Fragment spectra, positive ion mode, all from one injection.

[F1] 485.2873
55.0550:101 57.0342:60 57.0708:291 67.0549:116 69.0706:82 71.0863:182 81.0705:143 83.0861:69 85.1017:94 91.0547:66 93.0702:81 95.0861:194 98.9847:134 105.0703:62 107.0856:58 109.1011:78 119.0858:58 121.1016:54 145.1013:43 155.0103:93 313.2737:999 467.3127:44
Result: Tentatively the lipid LPG 16:0 (C22H45O9P, [M+H]+). Collision energy 27.5.
Annotated peaks: 55.0550 C4H7+; 57.0342 C3H5O+; 57.0708 C4H9+; 67.0549 C5H7+; 69.0706 C5H9+; 71.0863 C5H11+; 81.0705 C6H9+; 83.0861 C6H11+; 85.1017 C6H13+; 91.0547 C7H7+; 93.0702 C7H9+; 95.0861 C7H11+; 98.9847 H4O4P+; 105.0703 C8H9+; 107.0856 C8H11+; 109.1011 C8H13+; 119.0858 C9H11+; 121.1016 C9H13+; 145.1013 C11H13+; 155.0103 C3H8O5P+; 313.2737 C19H37O3+

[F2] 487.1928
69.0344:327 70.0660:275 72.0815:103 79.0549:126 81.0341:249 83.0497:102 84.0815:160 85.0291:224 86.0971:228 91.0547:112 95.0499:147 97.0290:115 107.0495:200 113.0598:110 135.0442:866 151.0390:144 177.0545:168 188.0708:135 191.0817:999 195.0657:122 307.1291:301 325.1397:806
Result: Neutral losses: C6H10O5 to 325.1397, C6H12O6 to 307.1291. Small ions: 151.0390 C8H7O3+, 113.0598 C6H9O2+, 107.0495 C7H7O+, 97.0290 C5H5O2+, 95.0499 C6H7O+, 91.0547 C7H7+, 86.0971 C5H12N+, 83.0497 C5H7O+, 81.0341 C5H5O+, 79.0549 C6H7+. Tentative formulas, best first: C21H31N2O11+ 0.13. Collision energy 27.5.

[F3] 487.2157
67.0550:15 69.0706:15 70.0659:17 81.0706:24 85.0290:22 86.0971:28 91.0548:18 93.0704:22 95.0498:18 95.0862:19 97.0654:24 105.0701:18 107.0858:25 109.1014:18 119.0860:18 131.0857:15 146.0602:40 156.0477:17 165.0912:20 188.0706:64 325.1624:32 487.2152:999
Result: Small ions: 146.0602 C9H8NO+, 131.0857 C10H11+, 119.0860 C9H11+, 109.1014 C8H13+, 107.0858 C8H11+, 105.0701 C8H9+, 97.0654 C6H9O+, 95.0862 C7H11+, 95.0498 C6H7O+, 93.0704 C7H9+, 91.0548 C7H7+, 86.0971 C5H12N+, 85.0290 C4H5O2+. Possible markers: 91.0548 (benzyl or tropylium), 86.0971 (leucine or isoleucine immonium). Collision energy 27.5.

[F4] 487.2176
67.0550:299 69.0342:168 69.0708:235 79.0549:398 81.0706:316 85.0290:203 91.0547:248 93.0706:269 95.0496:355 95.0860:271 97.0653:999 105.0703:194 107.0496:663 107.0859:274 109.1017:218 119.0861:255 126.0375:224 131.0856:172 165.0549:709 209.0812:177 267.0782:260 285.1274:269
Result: Ion formula probably C23H35O11+. Collision energy 27.5.
Annotated peaks: 67.0550 C5H7+; 69.0342 C4H5O+; 69.0708 C5H9+; 79.0549 C6H7+; 81.0706 C6H9+; 85.0290 C4H5O2+; 91.0547 C7H7+; 93.0706 C7H9+; 95.0496 C6H7O+; 95.0860 C7H11+; 97.0653 C6H9O+; 105.0703 C8H9+; 107.0496 C7H7O+; 107.0859 C8H11+; 109.1017 C8H13+; 119.0861 C9H11+; 131.0856 C10H11+; 165.0549 C9H9O3+; 209.0812 C11H13O4+

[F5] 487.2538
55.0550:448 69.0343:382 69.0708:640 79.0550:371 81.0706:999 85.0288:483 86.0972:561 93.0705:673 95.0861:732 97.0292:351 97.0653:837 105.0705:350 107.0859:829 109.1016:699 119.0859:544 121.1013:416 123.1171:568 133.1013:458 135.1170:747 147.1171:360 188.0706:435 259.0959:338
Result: Small ions: 147.1171 C11H15+, 135.1170 C10H15+, 133.1013 C10H13+, 123.1171 C9H15+, 121.1013 C9H13+, 119.0859 C9H11+, 109.1016 C8H13+, 107.0859 C8H11+, 105.0705 C8H9+, 97.0653 C6H9O+, 95.0861 C7H11+, 93.0705 C7H9+, 85.0288 C4H5O2+. Collision energy 27.5.

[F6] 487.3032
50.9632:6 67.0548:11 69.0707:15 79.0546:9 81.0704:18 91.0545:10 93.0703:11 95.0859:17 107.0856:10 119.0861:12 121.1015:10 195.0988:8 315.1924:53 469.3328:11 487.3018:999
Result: Ion formula probably C27H44NaO6+. Collision energy 27.5.
Annotated peaks: 67.0548 C5H7+; 69.0707 C5H9+; 79.0546 C6H7+; 81.0704 C6H9+; 91.0545 C7H7+; 93.0703 C7H9+; 95.0859 C7H11+; 107.0856 C8H11+; 119.0861 C9H11+; 121.1015 C9H13+; 195.0988 C9H16NaO3+; 487.3018 C27H44NaO6+ (precursor)

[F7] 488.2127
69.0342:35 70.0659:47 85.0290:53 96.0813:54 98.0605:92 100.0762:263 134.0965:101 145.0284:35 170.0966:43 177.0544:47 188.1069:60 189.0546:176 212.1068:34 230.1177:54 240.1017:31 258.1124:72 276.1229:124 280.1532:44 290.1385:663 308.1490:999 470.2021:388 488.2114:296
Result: Likely formula C22H33NO11 ([M+H]+, ion C22H34NO11+). Collision energy 27.5.
Annotated peaks: 70.0659 C4H8N+; 85.0290 C4H5O2+; 96.0813 C6H10N+; 98.0605 C5H8NO+; 100.0762 C5H10NO+; 134.0965 C9H12N+; 170.0966 C12H12N+; 177.0544 C10H9O3+; 188.1069 C12H14NO+; 189.0546 C11H9O3+; 230.1177 C14H16NO2+; 258.1124 C15H16NO3+; 276.1229 C15H18NO4+; 290.1385 C16H20NO4+; 308.1490 C16H22NO5+; 470.2021 C22H32NO10+ (loss of H2O); 488.2114 C22H34NO11+ (precursor)

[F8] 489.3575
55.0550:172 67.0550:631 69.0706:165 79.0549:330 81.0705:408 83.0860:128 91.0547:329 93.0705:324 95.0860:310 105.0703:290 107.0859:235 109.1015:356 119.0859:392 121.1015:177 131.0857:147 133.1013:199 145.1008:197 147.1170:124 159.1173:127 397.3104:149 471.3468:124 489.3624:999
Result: Small ions: 159.1173 C12H15+, 147.1170 C11H15+, 133.1013 C10H13+, 131.0857 C10H11+, 121.1015 C9H13+, 119.0859 C9H11+, 109.1015 C8H13+, 107.0859 C8H11+, 105.0703 C8H9+, 95.0860 C7H11+, 93.0705 C7H9+, 91.0547 C7H7+, 83.0860 C6H11+, 81.0705 C6H9+, 79.0549 C6H7+. Possible markers: 91.0547 (benzyl or tropylium). Collision energy 27.5.

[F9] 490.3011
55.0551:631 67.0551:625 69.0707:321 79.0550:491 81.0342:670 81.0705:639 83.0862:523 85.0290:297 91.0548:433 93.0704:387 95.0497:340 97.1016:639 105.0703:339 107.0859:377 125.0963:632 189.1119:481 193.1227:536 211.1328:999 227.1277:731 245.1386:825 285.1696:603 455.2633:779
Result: Ion formula probably C24H44NO9+. Collision energy 27.5.
Annotated peaks: 55.0551 C4H7+; 67.0551 C5H7+; 69.0707 C5H9+; 79.0550 C6H7+; 81.0342 C5H5O+; 81.0705 C6H9+; 83.0862 C6H11+; 85.0290 C4H5O2+; 91.0548 C7H7+; 93.0704 C7H9+; 95.0497 C6H7O+; 97.1016 C7H13+; 105.0703 C8H9+; 107.0859 C8H11+; 125.0963 C8H13O+; 189.1119 C9H17O4+; 193.1227 C12H17O2+; 211.1328 C12H19O3+; 227.1277 C12H19O4+; 245.1386 C12H21O5+; 285.1696 C15H25O5+

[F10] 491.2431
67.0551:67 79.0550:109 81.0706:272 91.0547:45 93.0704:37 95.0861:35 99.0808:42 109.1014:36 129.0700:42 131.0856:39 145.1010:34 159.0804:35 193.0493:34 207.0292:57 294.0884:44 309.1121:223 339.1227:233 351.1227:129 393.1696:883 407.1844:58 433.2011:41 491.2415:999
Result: Ion formula probably C30H35O6+. Collision energy 27.5.
Annotated peaks: 67.0551 C5H7+; 79.0550 C6H7+; 81.0706 C6H9+; 91.0547 C7H7+; 93.0704 C7H9+; 99.0808 C6H11O+; 109.1014 C8H13+; 129.0700 C10H9+; 131.0856 C10H11+; 207.0292 C10H7O5+; 309.1121 C19H17O4+; 339.1227 C20H19O5+; 351.1227 C21H19O5+; 393.1696 C24H25O5+ (loss of C6H10O); 433.2011 C27H29O5+ (loss of C3H6O); 491.2415 C30H35O6+ (precursor)

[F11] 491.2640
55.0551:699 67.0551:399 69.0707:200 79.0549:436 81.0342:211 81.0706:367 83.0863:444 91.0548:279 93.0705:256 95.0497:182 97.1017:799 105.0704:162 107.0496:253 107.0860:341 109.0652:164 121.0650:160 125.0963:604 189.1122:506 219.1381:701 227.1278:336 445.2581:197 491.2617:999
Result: Small ions: 125.0963 C8H13O+, 121.0650 C8H9O+, 109.0652 C7H9O+, 107.0860 C8H11+, 107.0496 C7H7O+, 105.0704 C8H9+, 97.1017 C7H13+, 95.0497 C6H7O+, 93.0705 C7H9+, 91.0548 C7H7+, 81.0706 C6H9+, 81.0342 C5H5O+. Possible markers: 91.0548 (benzyl or tropylium). Collision energy 27.5.

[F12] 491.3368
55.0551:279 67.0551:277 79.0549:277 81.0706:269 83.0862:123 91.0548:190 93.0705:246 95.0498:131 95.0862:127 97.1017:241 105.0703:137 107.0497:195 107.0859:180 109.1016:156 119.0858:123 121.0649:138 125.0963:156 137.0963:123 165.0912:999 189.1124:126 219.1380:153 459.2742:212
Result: Likely formula C29H46O6 ([M+H]+, ion C29H47O6+). Class: Prenol lipids. Collision energy 27.5.
Possible structures for C29H46O6 [M+H]+ (probability): Cc1c(C)c2c(c(C)c1O)CCC(C)(CCCC(C)CCCC(C)CCCC(C(=O)O)C(=O)O)O2 (in silico), p=9%; Cc1c(C)c2c(c(C)c1O)CCC(C)(CCCC(C)CCCC(CCCC(C)C(=O)O)C(=O)O)O2 (in silico), p=4%; Cc1c(C)c2c(c(C)c1O)CCC(C)(CCCC(CCCC(C)CCCC(C)C(=O)O)C(=O)O)O2 (in silico), p=3%; other, p=84%
Annotated peaks: 55.0551 C4H7+; 67.0551 C5H7+; 79.0549 C6H7+; 81.0706 C6H9+; 83.0862 C6H11+; 91.0548 C7H7+; 93.0705 C7H9+; 95.0498 C6H7O+; 95.0862 C7H11+; 97.1017 C7H13+; 105.0703 C8H9+; 107.0497 C7H7O+; 107.0859 C8H11+; 109.1016 C8H13+; 119.0858 C9H11+; 121.0649 C8H9O+; 125.0963 C8H13O+; 137.0963 C9H13O+; 165.0912 C10H13O2+; 189.1124 C9H17O4+; 219.1380 C14H19O2+

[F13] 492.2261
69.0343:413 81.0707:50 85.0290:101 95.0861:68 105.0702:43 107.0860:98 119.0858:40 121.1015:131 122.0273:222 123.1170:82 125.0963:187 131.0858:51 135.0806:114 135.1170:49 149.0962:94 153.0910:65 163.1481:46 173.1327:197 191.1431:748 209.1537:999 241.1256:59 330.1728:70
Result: Likely formula C22H37NO9S ([M+H]+, ion C22H38NO9S+). Collision energy 27.5.
Annotated peaks: 69.0343 C4H5O+; 81.0707 C6H9+; 85.0290 C4H5O2+; 95.0861 C7H11+; 105.0702 C8H9+; 107.0860 C8H11+; 119.0858 C9H11+; 121.1015 C9H13+; 122.0273 C3H8NO2S+; 123.1170 C9H15+; 125.0963 C8H13O+; 131.0858 C10H11+; 135.0806 C9H11O+; 135.1170 C10H15+; 149.0962 C10H13O+; 153.0910 C9H13O2+; 163.1481 C12H19+; 173.1327 C13H17+; 191.1431 C13H19O+; 209.1537 C13H21O2+; 241.1256 C13H21O2S+

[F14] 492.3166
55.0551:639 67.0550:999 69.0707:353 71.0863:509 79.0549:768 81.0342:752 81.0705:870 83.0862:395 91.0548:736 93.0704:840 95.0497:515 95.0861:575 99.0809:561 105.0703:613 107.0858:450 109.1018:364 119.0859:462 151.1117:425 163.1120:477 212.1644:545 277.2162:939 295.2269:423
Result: Small ions: 163.1120 C11H15O+, 151.1117 C10H15O+, 119.0859 C9H11+, 109.1018 C8H13+, 107.0858 C8H11+, 105.0703 C8H9+, 99.0809 C6H11O+, 95.0861 C7H11+, 95.0497 C6H7O+, 93.0704 C7H9+, 91.0548 C7H7+, 81.0705 C6H9+, 81.0342 C5H5O+, 79.0549 C6H7+. Possible markers: 91.0548 (benzyl or tropylium). Collision energy 27.5.

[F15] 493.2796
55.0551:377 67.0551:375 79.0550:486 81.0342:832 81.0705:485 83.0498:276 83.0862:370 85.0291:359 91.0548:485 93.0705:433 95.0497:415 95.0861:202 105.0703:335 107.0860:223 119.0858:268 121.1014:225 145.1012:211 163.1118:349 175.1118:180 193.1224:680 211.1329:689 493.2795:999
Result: Ion formula probably C27H41O8+. Collision energy 27.5.
Annotated peaks: 55.0551 C4H7+; 67.0551 C5H7+; 79.0550 C6H7+; 81.0342 C5H5O+; 81.0705 C6H9+; 83.0498 C5H7O+; 83.0862 C6H11+; 85.0291 C4H5O2+; 91.0548 C7H7+; 93.0705 C7H9+; 95.0497 C6H7O+; 95.0861 C7H11+; 105.0703 C8H9+; 107.0860 C8H11+; 119.0858 C9H11+; 121.1014 C9H13+; 145.1012 C11H13+; 163.1118 C11H15O+; 175.1118 C12H15O+; 193.1224 C12H17O2+; 211.1329 C12H19O3+; 493.2795 C27H41O8+ (precursor)

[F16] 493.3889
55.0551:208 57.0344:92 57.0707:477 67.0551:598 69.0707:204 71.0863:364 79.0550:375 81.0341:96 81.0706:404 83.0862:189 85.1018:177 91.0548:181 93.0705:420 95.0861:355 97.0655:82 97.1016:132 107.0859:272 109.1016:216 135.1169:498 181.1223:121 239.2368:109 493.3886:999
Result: Ion formula probably C30H53O5+. Collision energy 27.5.
Annotated peaks: 55.0551 C4H7+; 57.0344 C3H5O+; 57.0707 C4H9+; 67.0551 C5H7+; 69.0707 C5H9+; 71.0863 C5H11+; 79.0550 C6H7+; 81.0341 C5H5O+; 81.0706 C6H9+; 83.0862 C6H11+; 85.1018 C6H13+; 91.0548 C7H7+; 93.0705 C7H9+; 95.0861 C7H11+; 97.0655 C6H9O+; 97.1016 C7H13+; 107.0859 C8H11+; 109.1016 C8H13+; 135.1169 C10H15+; 181.1223 C11H17O2+; 239.2368 C16H31O+; 493.3886 C30H53O5+ (precursor)

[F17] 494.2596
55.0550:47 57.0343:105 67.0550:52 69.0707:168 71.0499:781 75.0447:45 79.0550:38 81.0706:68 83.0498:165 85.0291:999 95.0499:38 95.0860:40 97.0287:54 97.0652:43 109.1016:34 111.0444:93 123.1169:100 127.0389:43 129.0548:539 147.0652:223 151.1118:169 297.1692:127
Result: Tentatively CC(C)=CCCC(C)=CC(=O)OC1OC(COC2OC(C)C(O)C(O)C2O)C(O)C(O)C1O or a related isomer (C22H36O11, [M+NH4]+). Collision energy 27.5.
Possible structures for C22H36O11 [M+NH4]+ (probability): CC(C)=CCCC(C)=CC(=O)OC1OC(COC2OC(C)C(O)C(O)C2O)C(O)C(O)C1O, p=22%; other, p=78%
Annotated peaks: 55.0550 C4H7+; 57.0343 C3H5O+; 67.0550 C5H7+; 69.0707 C5H9+; 71.0499 C4H7O+; 75.0447 C3H7O2+; 81.0706 C6H9+; 83.0498 C5H7O+; 85.0291 C4H5O2+; 95.0860 C7H11+; 97.0287 C5H5O2+; 97.0652 C6H9O+; 111.0444 C6H7O2+; 123.1169 C9H15+; 127.0389 C6H7O3+; 129.0548 C6H9O3+; 147.0652 C6H11O4+; 151.1118 C10H15O+

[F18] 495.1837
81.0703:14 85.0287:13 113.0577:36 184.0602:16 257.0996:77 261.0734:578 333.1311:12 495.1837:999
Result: Ion formula probably C22H32NaO11+. Collision energy 27.5.
Annotated peaks: 113.0577 C4H10NaO2+; 257.0996 C10H18NaO6+; 261.0734 C12H14NaO5+; 495.1837 C22H32NaO11+ (precursor)

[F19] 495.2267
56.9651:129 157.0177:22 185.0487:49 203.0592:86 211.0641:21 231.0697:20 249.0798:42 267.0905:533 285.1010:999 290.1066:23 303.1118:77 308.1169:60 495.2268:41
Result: Tentative formulas, best first: C23H35N4O6S+ 0.20. Collision energy 27.5.

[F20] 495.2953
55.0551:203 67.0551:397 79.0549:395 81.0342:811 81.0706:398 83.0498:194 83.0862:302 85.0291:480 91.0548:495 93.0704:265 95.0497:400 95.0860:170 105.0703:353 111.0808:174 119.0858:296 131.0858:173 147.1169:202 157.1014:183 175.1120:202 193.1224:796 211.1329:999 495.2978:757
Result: Ion formula probably C27H43O8+. Collision energy 27.5.
Annotated peaks: 55.0551 C4H7+; 67.0551 C5H7+; 79.0549 C6H7+; 81.0342 C5H5O+; 81.0706 C6H9+; 83.0498 C5H7O+; 83.0862 C6H11+; 85.0291 C4H5O2+; 91.0548 C7H7+; 93.0704 C7H9+; 95.0497 C6H7O+; 95.0860 C7H11+; 105.0703 C8H9+; 111.0808 C7H11O+; 119.0858 C9H11+; 131.0858 C10H11+; 147.1169 C11H15+; 157.1014 C12H13+; 175.1120 C12H15O+; 193.1224 C12H17O2+; 211.1329 C12H19O3+; 495.2978 C27H43O8+ (precursor)

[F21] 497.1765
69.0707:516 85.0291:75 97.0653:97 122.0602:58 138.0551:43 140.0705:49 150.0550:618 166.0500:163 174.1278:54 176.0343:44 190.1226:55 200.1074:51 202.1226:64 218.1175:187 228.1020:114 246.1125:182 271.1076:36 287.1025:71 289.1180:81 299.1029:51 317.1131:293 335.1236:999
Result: Likely formula C22H28N2O11 ([M+H]+, ion C22H29N2O11+). Collision energy 27.5.
Annotated peaks: 69.0707 C5H9+; 85.0291 C4H5O2+; 97.0653 C6H9O+; 122.0602 C7H8NO+; 138.0551 C7H8NO2+; 140.0705 C7H10NO2+; 150.0550 C8H8NO2+; 166.0500 C8H8NO3+; 174.1278 C12H16N+; 176.0343 C9H6NO3+; 190.1226 C12H16NO+; 200.1074 C13H14NO+; 202.1226 C13H16NO+; 218.1175 C13H16NO2+; 228.1020 C14H14NO2+; 246.1125 C14H16NO3+; 287.1025 C15H15N2O4+; 289.1180 C15H17N2O4+; 299.1029 C16H15N2O4+; 317.1131 C16H17N2O5+; 335.1236 C16H19N2O6+

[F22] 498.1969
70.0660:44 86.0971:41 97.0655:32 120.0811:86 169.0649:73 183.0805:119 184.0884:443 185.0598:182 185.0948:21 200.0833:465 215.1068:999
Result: Likely formula C23H28O11 ([M+NH4]+, ion C23H32NO11+). Collision energy 27.5.
Annotated peaks: 169.0649 C12H9O+; 183.0805 C13H11O+; 184.0884 C13H12O+•; 185.0598 C12H9O2+; 200.0833 C13H12O2+•; 215.1068 C14H15O2+

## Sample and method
Species named by the depositors: Hydrangea macrophylla
Instrument: Q Exactive
Study: Reference metabolome of Hydrangea macrophylla, several tissues, redundant spectra removed
